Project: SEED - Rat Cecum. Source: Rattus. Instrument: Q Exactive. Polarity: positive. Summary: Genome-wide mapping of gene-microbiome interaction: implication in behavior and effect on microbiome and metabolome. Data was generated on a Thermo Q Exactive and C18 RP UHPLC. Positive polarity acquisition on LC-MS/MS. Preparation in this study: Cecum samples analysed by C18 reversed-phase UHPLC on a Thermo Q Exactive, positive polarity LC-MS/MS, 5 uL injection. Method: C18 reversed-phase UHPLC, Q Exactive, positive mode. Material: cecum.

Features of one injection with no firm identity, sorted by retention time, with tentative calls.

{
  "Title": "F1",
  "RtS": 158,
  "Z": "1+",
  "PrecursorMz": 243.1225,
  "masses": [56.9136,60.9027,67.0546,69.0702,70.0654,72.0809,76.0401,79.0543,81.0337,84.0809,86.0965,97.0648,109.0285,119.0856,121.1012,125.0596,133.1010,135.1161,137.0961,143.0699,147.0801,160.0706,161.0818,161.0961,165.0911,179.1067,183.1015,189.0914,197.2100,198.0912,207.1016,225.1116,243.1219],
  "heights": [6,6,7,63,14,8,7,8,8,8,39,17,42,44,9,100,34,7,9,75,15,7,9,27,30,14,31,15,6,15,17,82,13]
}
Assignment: Losses from the precursor: H2O to 225.1116, 2 H2O to 207.1016, C2H4O2 to 183.1015, C6H10O4 to 97.0648. Low-mass fragments fit 165.0911 C10H13O2+, 161.0818 C8H9N4+, 143.0699 C7H11O3+, 137.0961 C9H13O+, 135.1161 C10H15+, 133.1010 C10H13+, 125.0596 C7H9O2+, 121.1012 C9H13+, 119.0856 C9H11+, 109.0285 C6H5O2+, 97.0648 C6H9O+, 86.0965 C5H12N+, 84.0809 C5H10N+, 81.0337 C5H5O+, 79.0543 C6H7+, 72.0809 C4H10N+, 70.0654 C4H8N+, 69.0702 C5H9+, 67.0546 C5H7+. Often a marker: 86.0965 (leucine or isoleucine immonium); isomers are possible. No confident formula. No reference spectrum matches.

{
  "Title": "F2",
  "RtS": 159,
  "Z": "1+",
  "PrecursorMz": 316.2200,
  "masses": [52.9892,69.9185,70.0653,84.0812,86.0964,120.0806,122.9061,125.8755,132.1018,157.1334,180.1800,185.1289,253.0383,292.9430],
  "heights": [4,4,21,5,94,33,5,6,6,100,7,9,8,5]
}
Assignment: Low-mass fragments fit 132.1018 C6H14NO2+, 86.0964 C5H12N+, 84.0812 C5H10N+, 70.0653 C4H8N+. Often a marker: 86.0964 (leucine or isoleucine immonium), 70.0653 (proline immonium); isomers are possible. No confident formula. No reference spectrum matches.

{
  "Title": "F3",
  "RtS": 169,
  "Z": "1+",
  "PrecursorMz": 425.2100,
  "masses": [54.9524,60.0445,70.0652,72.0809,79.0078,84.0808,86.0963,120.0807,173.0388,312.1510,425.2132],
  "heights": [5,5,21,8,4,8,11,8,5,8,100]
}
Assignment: Low-mass fragments fit 120.0807 C8H10N+, 86.0963 C5H12N+, 84.0808 C5H10N+, 72.0809 C4H10N+, 70.0652 C4H8N+, 60.0445 C2H6NO+. Often a marker: 120.0807 (phenylalanine immonium), 86.0963 (leucine or isoleucine immonium), 84.0808 (lysine or pipecolate immonium); isomers are possible. Tentative formulas, best first: C21H33N2O5S+, score 0.47; C24H30ClN4O+, score 0.09. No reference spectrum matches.

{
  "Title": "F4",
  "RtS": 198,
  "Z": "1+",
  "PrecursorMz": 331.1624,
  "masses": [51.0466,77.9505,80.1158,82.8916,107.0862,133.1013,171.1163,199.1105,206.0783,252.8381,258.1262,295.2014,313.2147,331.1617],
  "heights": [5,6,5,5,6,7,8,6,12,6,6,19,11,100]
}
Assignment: Tentative composition C16H24N2NaO4+. This scan alone may not settle the call.

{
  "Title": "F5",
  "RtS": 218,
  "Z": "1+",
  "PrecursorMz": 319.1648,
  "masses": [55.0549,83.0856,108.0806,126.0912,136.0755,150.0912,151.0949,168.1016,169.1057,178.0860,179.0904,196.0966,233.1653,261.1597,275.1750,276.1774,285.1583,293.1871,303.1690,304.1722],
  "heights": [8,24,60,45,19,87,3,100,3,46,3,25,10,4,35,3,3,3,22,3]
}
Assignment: Tentative composition C17H23N2O4+. Confidence 0.72.
Assigned peaks: 55.0549: C4H7+; 83.0856: C6H11+; 108.0806: C7H10N+; 126.0912: C7H12NO+; 136.0755: C8H10NO+; 150.0912: C9H12NO+; 168.1016: C9H14NO2+; 178.0860: C10H12NO2+; 196.0966: C10H14NO3+; 233.1653: C14H21N2O+ (loss of C3H2O3); 261.1597: C15H21N2O2+ (loss of C2H2O2); 275.1750: C16H23N2O2+ (loss of CO2)

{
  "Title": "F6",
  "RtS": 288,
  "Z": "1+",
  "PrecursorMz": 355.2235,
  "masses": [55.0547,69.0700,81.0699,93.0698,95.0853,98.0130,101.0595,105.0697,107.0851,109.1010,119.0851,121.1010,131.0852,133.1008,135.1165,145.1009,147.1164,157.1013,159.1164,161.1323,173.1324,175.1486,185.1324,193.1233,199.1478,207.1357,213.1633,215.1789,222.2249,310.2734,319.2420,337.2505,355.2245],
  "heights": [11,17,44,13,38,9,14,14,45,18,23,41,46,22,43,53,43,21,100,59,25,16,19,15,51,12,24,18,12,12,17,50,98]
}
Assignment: Likely formula C21H32O3 ([M+Na]+, ion C21H32NaO3+). Confidence 0.74.
Chance of each structure for C21H32O3 [M+Na]+: 17alpha-hydroxypregnenolone, CC(=O)C1(O)CCC2C3CC=C4CC(O)CCC4(C)C3CCC21C 9%; Dihydrotestosterone acetate, CC(=O)OC1CCC2C3CCC4CC(=O)CCC4(C)C3CCC12C 5%; none of these 86%
Assigned peaks: 55.0547: C4H7+; 69.0700: C5H9+; 81.0699: C6H9+; 93.0698: C7H9+; 95.0853: C7H11+; 101.0595: C5H9O2+; 105.0697: C8H9+; 107.0851: C8H11+; 109.1010: C8H13+; 119.0851: C9H11+; 121.1010: C9H13+; 131.0852: C10H11+; 133.1008: C10H13+; 135.1165: C10H15+; 145.1009: C11H13+; 147.1164: C11H15+; 157.1013: C12H13+; 159.1164: C12H15+; 161.1323: C12H17+; 173.1324: C13H17+; 175.1486: C13H19+; 185.1324: C14H17+; 199.1478: C15H19+; 207.1357: C11H20NaO2+; 213.1633: C16H21+; 215.1789: C16H23+; 355.2245: C21H32NaO3+ (precursor)

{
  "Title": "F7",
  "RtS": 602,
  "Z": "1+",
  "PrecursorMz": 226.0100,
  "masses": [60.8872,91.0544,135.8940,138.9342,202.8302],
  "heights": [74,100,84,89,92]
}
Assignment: Likely inorganic or metal-containing ion. Confidence 0.65.
